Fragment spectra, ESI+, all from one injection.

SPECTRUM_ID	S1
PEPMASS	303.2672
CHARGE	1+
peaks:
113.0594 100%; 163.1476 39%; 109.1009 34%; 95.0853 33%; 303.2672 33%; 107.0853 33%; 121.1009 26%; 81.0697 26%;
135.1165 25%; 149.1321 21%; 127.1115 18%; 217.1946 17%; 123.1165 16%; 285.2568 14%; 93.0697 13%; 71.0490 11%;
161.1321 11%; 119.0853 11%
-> The ion is C21H35O+. Confidence 1.00. RT = 408 s.
Annotated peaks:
71.0490 = C4H7O+
81.0697 = C6H9+
93.0697 = C7H9+
95.0853 = C7H11+
107.0853 = C8H11+ (C13H24O lost)
109.1009 = C8H13+ (C13H22O lost)
119.0853 = C9H11+ (C12H24O lost)
127.1115 = C8H15O+ (C13H20 lost)
135.1165 = C10H15+ (C11H20O lost)
149.1321 = C11H17+ (C10H18O lost)
161.1321 = C12H17+ (C9H18O lost)
163.1476 = C12H19+ (C9H16O lost)
217.1946 = C16H25+ (C5H10O lost)
285.2568 = C21H33+ (H2O lost)
303.2672 = precursor

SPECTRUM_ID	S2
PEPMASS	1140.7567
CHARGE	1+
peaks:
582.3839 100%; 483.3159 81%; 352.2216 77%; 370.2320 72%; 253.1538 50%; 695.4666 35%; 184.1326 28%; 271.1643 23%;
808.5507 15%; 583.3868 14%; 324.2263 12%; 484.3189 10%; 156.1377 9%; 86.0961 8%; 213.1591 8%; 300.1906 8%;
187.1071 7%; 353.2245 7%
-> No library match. No confident formula. By mass alone: 156.1377 C9H18NO+, 86.0961 C5H12N+. RT = 411 s

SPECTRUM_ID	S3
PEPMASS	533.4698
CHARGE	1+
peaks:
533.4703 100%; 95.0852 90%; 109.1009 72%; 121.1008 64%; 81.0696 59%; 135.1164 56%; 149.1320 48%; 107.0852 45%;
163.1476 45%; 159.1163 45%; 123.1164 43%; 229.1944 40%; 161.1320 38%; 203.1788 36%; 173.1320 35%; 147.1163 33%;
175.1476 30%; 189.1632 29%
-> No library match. Ranked ion formulas (unconfirmed): C38H61O+, score 0.87; C30H65N2O3S+, score 0.10. Assuming C38H61O+: peaks explained: 229.1944 C17H25+, 203.1788 C15H23+, 189.1632 C14H21+, 175.1476 C13H19+, 173.1320 C13H17+, 163.1476 C12H19+, 161.1320 C12H17+, 159.1163 C12H15+, 149.1320 C11H17+, 147.1163 C11H15+, 135.1164 C10H15+, 109.1009 C8H13+, 107.0852 C8H11+, 95.0852 C7H11+, 81.0696 C6H9+. RT = 412 s

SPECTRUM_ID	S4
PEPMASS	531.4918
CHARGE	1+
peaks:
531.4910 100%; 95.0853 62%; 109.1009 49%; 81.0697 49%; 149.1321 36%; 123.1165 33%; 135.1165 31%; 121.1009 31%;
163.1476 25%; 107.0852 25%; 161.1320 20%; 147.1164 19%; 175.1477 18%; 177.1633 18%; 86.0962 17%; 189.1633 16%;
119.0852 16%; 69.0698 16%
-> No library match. No confident formula. By mass alone: 163.1476 C12H19+, 161.1320 C12H17+, 149.1321 C11H17+, 147.1164 C11H15+, 135.1165 C10H15+, 119.0852 C9H11+, 109.1009 C8H13+, 107.0852 C8H11+, 95.0853 C7H11+, 86.0962 C5H12N+, 81.0697 C6H9+, 69.0698 C5H9+. Commonly read as 86.0962 (leucine or isoleucine immonium), though other structures fit. RT = 445 s

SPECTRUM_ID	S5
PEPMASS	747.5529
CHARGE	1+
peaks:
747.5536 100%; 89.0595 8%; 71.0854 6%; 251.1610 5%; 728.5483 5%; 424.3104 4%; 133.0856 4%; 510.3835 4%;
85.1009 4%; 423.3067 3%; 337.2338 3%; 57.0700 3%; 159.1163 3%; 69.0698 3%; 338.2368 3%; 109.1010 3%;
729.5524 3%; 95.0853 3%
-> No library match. No confident formula. By mass alone: 159.1163 C12H15+, 133.0856 C6H13O3+, 109.1010 C8H13+, 95.0853 C7H11+, 89.0595 C4H9O2+, 85.1009 C6H13+, 71.0854 C5H11+, 69.0698 C5H9+, 57.0700 C4H9+. Commonly read as 133.0856 (polyethylene glycol unit), 89.0595 (polyethylene glycol unit), though other structures fit. RT = 408 s

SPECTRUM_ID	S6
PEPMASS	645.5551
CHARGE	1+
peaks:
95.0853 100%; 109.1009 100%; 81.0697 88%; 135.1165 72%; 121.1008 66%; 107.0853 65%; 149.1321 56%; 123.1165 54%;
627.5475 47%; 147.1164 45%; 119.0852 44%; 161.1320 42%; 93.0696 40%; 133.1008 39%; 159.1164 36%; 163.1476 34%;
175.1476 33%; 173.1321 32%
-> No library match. Ranked ion formulas (unconfirmed): C40H73N2O4+, score 0.72; C38H78O5P+, score 0.23. If right, neutral C40H72N2O4, [M+H]+. Assuming C40H73N2O4+: peaks explained: 175.1476 C13H19+, 173.1321 C13H17+, 163.1476 C12H19+, 161.1320 C12H17+, 159.1164 C12H15+, 149.1321 C11H17+, 147.1164 C11H15+, 135.1165 C10H15+, 133.1008 C10H13+, 119.0852 C9H11+, 109.1009 C8H13+, 107.0853 C8H11+, 95.0853 C7H11+, 93.0696 C7H9+, 81.0697 C6H9+. RT = 408 s

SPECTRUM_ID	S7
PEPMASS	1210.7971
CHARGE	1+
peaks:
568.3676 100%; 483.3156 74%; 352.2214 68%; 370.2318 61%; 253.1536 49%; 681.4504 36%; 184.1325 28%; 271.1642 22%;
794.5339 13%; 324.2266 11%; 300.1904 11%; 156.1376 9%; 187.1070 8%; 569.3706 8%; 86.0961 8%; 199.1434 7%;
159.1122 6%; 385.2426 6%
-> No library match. No confident formula. By mass alone: 159.1122 C7H15N2O2+, 156.1376 C9H18NO+, 86.0961 C5H12N+. RT = 449 s

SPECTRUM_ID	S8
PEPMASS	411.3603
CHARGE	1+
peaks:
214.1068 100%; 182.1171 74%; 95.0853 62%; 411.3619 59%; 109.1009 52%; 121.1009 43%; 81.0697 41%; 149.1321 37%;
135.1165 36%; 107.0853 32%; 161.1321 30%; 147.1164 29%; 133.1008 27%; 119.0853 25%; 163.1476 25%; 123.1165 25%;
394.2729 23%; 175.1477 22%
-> The ion is C29H47O+. A better scan would help confirm this. Confidence 0.97. RT = 408 s.
Annotated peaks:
81.0697 = C6H9+
95.0853 = C7H11+
107.0853 = C8H11+
109.1009 = C8H13+
119.0853 = C9H11+
133.1008 = C10H13+
135.1165 = C10H15+
147.1164 = C11H15+
149.1321 = C11H17+
161.1321 = C12H17+
163.1476 = C12H19+
175.1477 = C13H19+
411.3619 = precursor

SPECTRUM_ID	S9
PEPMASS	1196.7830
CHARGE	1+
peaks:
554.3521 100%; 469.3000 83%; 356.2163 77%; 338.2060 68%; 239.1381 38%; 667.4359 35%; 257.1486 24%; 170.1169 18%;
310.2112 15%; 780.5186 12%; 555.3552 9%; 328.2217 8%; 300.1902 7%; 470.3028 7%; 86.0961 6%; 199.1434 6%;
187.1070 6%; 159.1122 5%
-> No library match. No confident formula. By mass alone: 170.1169 C9H16NO2+, 159.1122 C7H15N2O2+, 86.0961 C5H12N+. RT = 442 s

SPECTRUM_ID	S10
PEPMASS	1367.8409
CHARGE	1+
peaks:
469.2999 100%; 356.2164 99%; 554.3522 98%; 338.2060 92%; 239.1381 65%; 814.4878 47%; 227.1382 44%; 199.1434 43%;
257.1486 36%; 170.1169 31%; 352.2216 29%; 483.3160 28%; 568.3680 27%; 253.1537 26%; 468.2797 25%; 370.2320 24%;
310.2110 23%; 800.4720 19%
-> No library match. No confident formula. By mass alone: 170.1169 C9H16NO2+. RT = 444 s

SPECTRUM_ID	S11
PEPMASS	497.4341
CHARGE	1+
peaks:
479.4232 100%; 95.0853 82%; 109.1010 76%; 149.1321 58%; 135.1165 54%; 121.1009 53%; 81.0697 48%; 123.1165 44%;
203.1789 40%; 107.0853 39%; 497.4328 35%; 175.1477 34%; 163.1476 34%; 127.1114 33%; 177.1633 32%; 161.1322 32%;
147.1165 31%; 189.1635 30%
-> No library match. No confident formula. Precursor loses H2O to 479.4232. By mass alone: 163.1476 C12H19+, 161.1322 C12H17+, 149.1321 C11H17+, 147.1165 C11H15+, 135.1165 C10H15+, 127.1114 C8H15O+, 109.1010 C8H13+, 107.0853 C8H11+, 95.0853 C7H11+, 81.0697 C6H9+. RT = 421 s

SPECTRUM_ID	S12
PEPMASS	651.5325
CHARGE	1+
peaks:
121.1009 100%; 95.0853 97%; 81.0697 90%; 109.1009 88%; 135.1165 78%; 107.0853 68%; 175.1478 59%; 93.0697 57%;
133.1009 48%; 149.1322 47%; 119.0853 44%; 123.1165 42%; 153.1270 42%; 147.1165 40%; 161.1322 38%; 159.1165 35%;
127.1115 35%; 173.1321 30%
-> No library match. No confident formula. By mass alone: 173.1321 C13H17+, 161.1322 C12H17+, 159.1165 C12H15+, 153.1270 C10H17O+, 149.1322 C11H17+, 147.1165 C11H15+, 135.1165 C10H15+, 133.1009 C10H13+, 127.1115 C8H15O+, 119.0853 C9H11+, 109.1009 C8H13+, 107.0853 C8H11+, 95.0853 C7H11+, 93.0697 C7H9+, 81.0697 C6H9+. RT = 422 s

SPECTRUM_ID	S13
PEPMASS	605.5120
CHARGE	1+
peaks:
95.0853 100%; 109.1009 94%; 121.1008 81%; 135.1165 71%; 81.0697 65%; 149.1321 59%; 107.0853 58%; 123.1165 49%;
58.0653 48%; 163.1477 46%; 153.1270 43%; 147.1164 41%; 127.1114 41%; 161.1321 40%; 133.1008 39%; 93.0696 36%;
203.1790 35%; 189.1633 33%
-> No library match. No confident formula. By mass alone: 163.1477 C12H19+, 161.1321 C12H17+, 153.1270 C10H17O+, 149.1321 C11H17+, 147.1164 C11H15+, 135.1165 C10H15+, 133.1008 C10H13+, 127.1114 C8H15O+, 109.1009 C8H13+, 107.0853 C8H11+, 95.0853 C7H11+, 93.0696 C7H9+, 81.0697 C6H9+, 58.0653 C3H8N+. RT = 413 s

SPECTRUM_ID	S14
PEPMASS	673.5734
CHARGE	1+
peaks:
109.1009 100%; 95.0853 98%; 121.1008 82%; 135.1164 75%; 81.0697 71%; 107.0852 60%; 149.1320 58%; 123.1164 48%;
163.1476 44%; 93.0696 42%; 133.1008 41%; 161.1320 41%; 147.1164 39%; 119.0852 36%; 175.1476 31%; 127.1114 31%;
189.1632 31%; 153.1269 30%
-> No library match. Ranked ion formulas (unconfirmed): C43H77O5+, score 0.64. If right, neutral C43H76O5, [M+H]+. Assuming C43H77O5+: main product ions: 189.1632 C14H21+, 175.1476 C13H19+, 163.1476 C12H19+, 161.1320 C12H17+, 153.1269 C10H17O+, 149.1320 C11H17+, 147.1164 C11H15+, 135.1164 C10H15+, 133.1008 C10H13+, 127.1114 C8H15O+, 119.0852 C9H11+, 109.1009 C8H13+, 107.0852 C8H11+, 95.0853 C7H11+, 93.0696 C7H9+, 81.0697 C6H9+. RT = 405 s

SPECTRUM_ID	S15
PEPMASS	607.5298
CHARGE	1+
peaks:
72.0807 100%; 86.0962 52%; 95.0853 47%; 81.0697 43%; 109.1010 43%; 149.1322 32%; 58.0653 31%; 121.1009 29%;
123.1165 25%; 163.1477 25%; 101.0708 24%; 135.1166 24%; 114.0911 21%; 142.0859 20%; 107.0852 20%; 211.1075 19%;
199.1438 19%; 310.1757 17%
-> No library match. No confident formula. By mass alone: 163.1477 C12H19+, 149.1322 C11H17+, 142.0859 C7H12NO2+, 135.1166 C10H15+, 114.0911 C6H12NO+, 109.1010 C8H13+, 107.0852 C8H11+, 101.0708 C4H9N2O+, 95.0853 C7H11+, 86.0962 C5H12N+, 81.0697 C6H9+, 72.0807 C4H10N+, 58.0653 C3H8N+. Commonly read as 86.0962 (leucine or isoleucine immonium), though other structures fit. RT = 442 s

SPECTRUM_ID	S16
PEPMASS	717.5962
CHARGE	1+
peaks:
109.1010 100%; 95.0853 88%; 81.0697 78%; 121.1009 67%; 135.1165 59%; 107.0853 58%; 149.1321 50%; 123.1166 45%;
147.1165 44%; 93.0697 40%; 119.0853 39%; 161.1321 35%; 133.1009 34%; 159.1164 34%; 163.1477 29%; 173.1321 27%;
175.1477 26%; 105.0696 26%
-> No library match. Ranked ion formulas (unconfirmed): C40H81N2O8+, score 0.69. Assuming C40H81N2O8+: fragments: 175.1477 C13H19+, 173.1321 C13H17+, 163.1477 C12H19+, 161.1321 C12H17+, 159.1164 C12H15+, 149.1321 C11H17+, 147.1165 C11H15+, 135.1165 C10H15+, 133.1009 C10H13+, 119.0853 C9H11+, 109.1010 C8H13+, 107.0853 C8H11+, 105.0696 C8H9+, 95.0853 C7H11+, 93.0697 C7H9+, 81.0697 C6H9+. RT = 408 s

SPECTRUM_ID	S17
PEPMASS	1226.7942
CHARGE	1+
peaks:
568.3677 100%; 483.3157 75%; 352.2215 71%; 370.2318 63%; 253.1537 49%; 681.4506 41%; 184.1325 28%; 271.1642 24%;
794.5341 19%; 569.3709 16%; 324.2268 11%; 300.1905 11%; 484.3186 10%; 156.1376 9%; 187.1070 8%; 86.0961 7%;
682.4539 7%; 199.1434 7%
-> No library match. No confident formula. By mass alone: 156.1376 C9H18NO+, 86.0961 C5H12N+. RT = 431 s

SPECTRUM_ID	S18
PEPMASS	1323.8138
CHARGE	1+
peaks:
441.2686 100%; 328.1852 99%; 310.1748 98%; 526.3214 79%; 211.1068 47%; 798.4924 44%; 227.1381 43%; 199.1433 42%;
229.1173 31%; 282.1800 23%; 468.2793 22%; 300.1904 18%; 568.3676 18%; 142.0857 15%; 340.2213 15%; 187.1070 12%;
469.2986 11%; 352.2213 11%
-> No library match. No confident formula. By mass alone: 142.0857 C7H12NO2+. RT = 449 s

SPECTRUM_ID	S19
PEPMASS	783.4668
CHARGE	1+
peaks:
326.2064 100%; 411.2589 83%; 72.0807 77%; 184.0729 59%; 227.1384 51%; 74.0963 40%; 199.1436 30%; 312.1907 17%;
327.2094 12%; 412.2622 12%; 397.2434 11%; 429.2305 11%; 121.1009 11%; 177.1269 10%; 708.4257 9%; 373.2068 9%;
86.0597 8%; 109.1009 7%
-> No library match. No confident formula. By mass alone: 109.1009 C8H13+, 86.0597 C4H8NO+, 74.0963 C4H12N+, 72.0807 C4H10N+. RT = 409 s

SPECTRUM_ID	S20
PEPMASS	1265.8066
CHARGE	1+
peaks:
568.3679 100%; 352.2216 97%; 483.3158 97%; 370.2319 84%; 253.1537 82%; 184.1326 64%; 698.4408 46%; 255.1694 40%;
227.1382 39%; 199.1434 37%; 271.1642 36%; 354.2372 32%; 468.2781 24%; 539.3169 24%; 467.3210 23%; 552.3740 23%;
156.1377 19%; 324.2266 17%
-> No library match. No confident formula. By mass alone: 156.1377 C9H18NO+. RT = 450 s

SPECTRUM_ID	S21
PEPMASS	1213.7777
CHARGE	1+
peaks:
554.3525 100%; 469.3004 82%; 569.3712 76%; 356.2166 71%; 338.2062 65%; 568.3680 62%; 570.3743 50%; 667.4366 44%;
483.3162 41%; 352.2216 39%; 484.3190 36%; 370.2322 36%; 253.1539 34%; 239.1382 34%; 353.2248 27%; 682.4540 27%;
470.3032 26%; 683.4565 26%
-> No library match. No confident formula. RT = 439 s

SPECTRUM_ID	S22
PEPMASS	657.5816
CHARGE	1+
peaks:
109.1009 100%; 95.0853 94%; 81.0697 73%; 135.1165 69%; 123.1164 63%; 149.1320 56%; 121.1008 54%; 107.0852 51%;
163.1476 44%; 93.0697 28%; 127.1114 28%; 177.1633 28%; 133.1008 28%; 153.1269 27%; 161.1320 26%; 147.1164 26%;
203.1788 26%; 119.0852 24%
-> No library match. No confident formula. By mass alone: 163.1476 C12H19+, 161.1320 C12H17+, 153.1269 C10H17O+, 149.1320 C11H17+, 147.1164 C11H15+, 135.1165 C10H15+, 133.1008 C10H13+, 127.1114 C8H15O+, 119.0852 C9H11+, 109.1009 C8H13+, 107.0852 C8H11+, 95.0853 C7H11+, 93.0697 C7H9+, 81.0697 C6H9+. RT = 466 s

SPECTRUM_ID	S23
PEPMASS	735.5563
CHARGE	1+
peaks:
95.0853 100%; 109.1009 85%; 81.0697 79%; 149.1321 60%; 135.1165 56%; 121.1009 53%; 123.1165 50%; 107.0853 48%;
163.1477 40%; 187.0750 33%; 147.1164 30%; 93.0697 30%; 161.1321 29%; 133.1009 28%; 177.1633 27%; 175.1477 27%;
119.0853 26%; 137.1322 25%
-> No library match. No confident formula. By mass alone: 163.1477 C12H19+, 161.1321 C12H17+, 149.1321 C11H17+, 147.1164 C11H15+, 137.1322 C10H17+, 135.1165 C10H15+, 133.1009 C10H13+, 119.0853 C9H11+, 109.1009 C8H13+, 107.0853 C8H11+, 95.0853 C7H11+, 93.0697 C7H9+, 81.0697 C6H9+. RT = 442 s

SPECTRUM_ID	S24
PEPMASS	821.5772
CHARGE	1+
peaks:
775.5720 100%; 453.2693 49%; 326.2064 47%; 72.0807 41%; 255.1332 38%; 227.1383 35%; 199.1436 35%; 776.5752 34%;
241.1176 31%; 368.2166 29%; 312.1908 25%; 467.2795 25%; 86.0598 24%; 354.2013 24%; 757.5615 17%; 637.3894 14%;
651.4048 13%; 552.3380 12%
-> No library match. No confident formula. Precursor loses CH2O2 to 775.5720, CH2O2 + H2O to 757.5615. By mass alone: 86.0598 C4H8NO+, 72.0807 C4H10N+. RT = 420 s

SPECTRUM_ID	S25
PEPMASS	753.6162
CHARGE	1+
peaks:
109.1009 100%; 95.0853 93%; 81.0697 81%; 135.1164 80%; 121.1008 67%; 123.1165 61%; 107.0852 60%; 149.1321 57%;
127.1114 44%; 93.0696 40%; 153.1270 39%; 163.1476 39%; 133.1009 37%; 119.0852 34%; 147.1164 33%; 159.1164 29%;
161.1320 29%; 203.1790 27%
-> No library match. Ranked ion formulas (unconfirmed): C52H81O3+, score 0.67. If right, neutral C52H80O3, [M+H]+. Assuming C52H81O3+: fragment formulas: 203.1790 C15H23+, 163.1476 C12H19+, 161.1320 C12H17+, 159.1164 C12H15+, 153.1270 C10H17O+, 149.1321 C11H17+, 147.1164 C11H15+, 135.1164 C10H15+, 133.1009 C10H13+, 127.1114 C8H15O+, 119.0852 C9H11+, 109.1009 C8H13+, 107.0852 C8H11+, 95.0853 C7H11+, 93.0696 C7H9+, 81.0697 C6H9+. RT = 421 s

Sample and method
Organism: Alternaria
Mass spectrometer: Q Exactive
Study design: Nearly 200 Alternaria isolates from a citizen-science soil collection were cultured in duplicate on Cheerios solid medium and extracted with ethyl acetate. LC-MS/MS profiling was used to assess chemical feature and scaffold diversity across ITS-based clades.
Time: 3 weeks
Extract: ethyl acetate
Method: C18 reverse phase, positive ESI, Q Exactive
Material: fungal culture extract
Dataset: Chemical and Genetic Fungal Diversity
MassIVE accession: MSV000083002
